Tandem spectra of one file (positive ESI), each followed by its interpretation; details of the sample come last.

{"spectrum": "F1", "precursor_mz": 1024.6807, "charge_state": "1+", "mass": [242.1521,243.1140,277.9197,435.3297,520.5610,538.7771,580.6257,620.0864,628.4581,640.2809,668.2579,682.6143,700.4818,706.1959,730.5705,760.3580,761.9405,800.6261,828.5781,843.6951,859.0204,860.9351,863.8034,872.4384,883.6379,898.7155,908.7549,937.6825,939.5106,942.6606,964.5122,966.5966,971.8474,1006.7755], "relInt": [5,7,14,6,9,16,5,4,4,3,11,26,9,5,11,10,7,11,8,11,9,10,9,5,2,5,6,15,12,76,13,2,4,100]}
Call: Tentative composition C52H98NO18+. This scan alone may not settle the call. Elutes at 17.9 min.

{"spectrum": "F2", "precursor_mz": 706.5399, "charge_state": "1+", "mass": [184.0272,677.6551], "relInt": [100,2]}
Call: Tentative composition C38H77NO8P+. This scan alone may not settle the call. Elutes at 18.0 min.

{"spectrum": "F3", "precursor_mz": 911.5644, "charge_state": "1+", "mass": [282.9609,629.5677,651.5389,669.5333], "relInt": [66,27,100,6], "label": ["","C45H73O+","C43H71O4+","C39H73O8+"]}
Call: Ion C47H85NaO13P+, likely [M+Na]+ of C47H85O13P; structure open. This scan alone may not settle the call. Confidence 0.76. Elutes at 18.1 min.

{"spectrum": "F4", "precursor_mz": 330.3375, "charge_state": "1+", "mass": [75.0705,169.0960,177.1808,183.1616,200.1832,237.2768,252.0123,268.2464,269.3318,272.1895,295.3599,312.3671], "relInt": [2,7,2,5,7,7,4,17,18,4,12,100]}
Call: Tentative composition C20H44NO2+. Much of the strong signal is not assigned to this ion. Elutes at 18.2 min.

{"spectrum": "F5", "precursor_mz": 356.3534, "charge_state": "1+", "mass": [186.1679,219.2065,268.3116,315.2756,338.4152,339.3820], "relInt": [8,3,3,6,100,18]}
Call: Composition C22H46NO2+; not identified further. Much of the strong signal is not assigned to this ion. Elutes at 18.2 min.

{"spectrum": "F6", "precursor_mz": 906.6095, "charge_state": "1+", "mass": [366.1044,463.2906,477.3048,494.3793,500.3931,522.4598,544.2892,552.5138,568.7591,624.2640,626.3314,650.4344,693.4484,706.5613,729.5149,745.7075,747.6006,748.3782,761.6807,772.5544,774.7147,777.8061,778.5762,785.7829,786.8065,787.6031,795.6328,819.4754,821.6260,824.6691,843.8636,845.4787,846.7037,847.4651,848.5575,888.1913], "relInt": [3,4,2,3,2,4,2,4,4,3,4,3,2,2,4,3,100,4,18,4,3,3,4,4,5,4,2,23,16,5,5,10,19,2,13,5], "label": ["","","","","","","","","","","C28H53NO12P+","","","","","","C42H83O10+","","","","","","","","","","","","","","","","","","",""]}
Call: Tentatively the lipid PI O-38:4;O (C47H85O13P, [M+NH4]+). Confidence 0.58. Elutes at 18.3 min.

{"spectrum": "F7", "precursor_mz": 728.5215, "charge_state": "1+", "mass": [95.0859,146.9824,211.2064,239.2378,413.2079,441.2390,523.4742,543.4963,544.4996,545.4528,668.4937,669.4446,728.5222], "relInt": [2,100,3,2,3,3,43,5,13,36,5,11,5], "label": ["","C2H5NaO4P+","","","","","C33H63O4+","","","","","","precursor"]}
Call: Ion C38H76NNaO8P+, likely [M+Na]+ of C38H76NO8P; structure open. Confidence 0.90. Elutes at 18.4 min.

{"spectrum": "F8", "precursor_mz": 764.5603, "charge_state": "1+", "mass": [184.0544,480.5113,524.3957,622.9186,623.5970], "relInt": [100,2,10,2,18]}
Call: Tentative composition C44H79NO7P+. Much of the strong signal is not assigned to this ion. Elutes at 18.5 min.

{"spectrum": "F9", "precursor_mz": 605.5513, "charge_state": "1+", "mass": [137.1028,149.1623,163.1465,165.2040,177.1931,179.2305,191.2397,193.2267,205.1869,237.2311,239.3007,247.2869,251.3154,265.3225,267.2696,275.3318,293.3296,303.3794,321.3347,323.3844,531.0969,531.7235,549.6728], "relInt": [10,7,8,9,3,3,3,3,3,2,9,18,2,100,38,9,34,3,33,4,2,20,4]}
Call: Tentative composition C39H73O4+. This scan alone may not settle the call. Much of the strong signal is not assigned to this ion. Elutes at 18.7 min.

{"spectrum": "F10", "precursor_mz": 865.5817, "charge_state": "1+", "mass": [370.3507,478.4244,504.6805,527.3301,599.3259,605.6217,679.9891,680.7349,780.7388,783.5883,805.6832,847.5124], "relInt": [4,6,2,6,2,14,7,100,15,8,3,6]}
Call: Tentative composition C45H86O13P+. Another ion of the same compound would help confirm this. Much of the strong signal is not assigned to this ion. Elutes at 18.8 min.

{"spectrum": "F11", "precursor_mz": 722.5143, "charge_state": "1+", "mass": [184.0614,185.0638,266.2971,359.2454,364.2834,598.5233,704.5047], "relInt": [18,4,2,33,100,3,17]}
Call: Tentative composition C41H73NO7P+. This scan alone may not settle the call. Elutes at 19.0 min.

{"spectrum": "F12", "precursor_mz": 780.5530, "charge_state": "1+", "mass": [597.5330,721.5050,722.1542], "relInt": [28,100,48], "label": ["","C39H73NNaO7P+•",""]}
Call: Tentative composition C42H80NNaO8P+. Confidence 0.54. Elutes at 19.1 min.

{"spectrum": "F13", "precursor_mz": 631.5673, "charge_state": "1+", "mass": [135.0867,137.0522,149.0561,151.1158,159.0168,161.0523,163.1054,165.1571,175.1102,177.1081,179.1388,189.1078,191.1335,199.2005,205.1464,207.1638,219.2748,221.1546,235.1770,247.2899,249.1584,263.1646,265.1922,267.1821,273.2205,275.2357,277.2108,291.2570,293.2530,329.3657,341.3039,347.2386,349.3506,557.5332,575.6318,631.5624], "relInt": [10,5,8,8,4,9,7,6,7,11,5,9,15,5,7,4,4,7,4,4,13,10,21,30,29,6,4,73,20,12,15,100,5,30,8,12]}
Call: Tentative composition C41H75O4+. This scan alone may not settle the call. Much of the strong signal is not assigned to this ion. Elutes at 19.2 min.

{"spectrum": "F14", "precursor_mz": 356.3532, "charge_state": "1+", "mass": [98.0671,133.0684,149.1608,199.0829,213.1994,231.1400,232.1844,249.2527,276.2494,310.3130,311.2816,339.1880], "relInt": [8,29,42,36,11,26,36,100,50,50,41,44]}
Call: Composition C22H46NO2+; not identified further. Much of the strong signal is not assigned to this ion. Elutes at 19.3 min.

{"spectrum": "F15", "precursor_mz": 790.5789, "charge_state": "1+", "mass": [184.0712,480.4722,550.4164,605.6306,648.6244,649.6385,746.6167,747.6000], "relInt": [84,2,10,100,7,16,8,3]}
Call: Tentative composition C46H81NO7P+. This scan alone may not settle the call. Much of the strong signal is not assigned to this ion. Elutes at 19.4 min.

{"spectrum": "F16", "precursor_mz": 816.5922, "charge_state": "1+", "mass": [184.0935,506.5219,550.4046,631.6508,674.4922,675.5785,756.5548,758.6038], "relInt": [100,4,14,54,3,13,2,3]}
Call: Tentative composition C48H83NO7P+. This scan alone may not settle the call. Elutes at 19.4 min.

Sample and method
Species: Homo sapiens
Acquired on: LTQ Orbitrap Velos
Preparation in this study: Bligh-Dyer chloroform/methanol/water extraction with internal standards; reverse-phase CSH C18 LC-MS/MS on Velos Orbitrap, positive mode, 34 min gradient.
Treatment: viral protein orf7b plasmid
Material: cells
Strain: HEK293T
Time: 48 h
Study: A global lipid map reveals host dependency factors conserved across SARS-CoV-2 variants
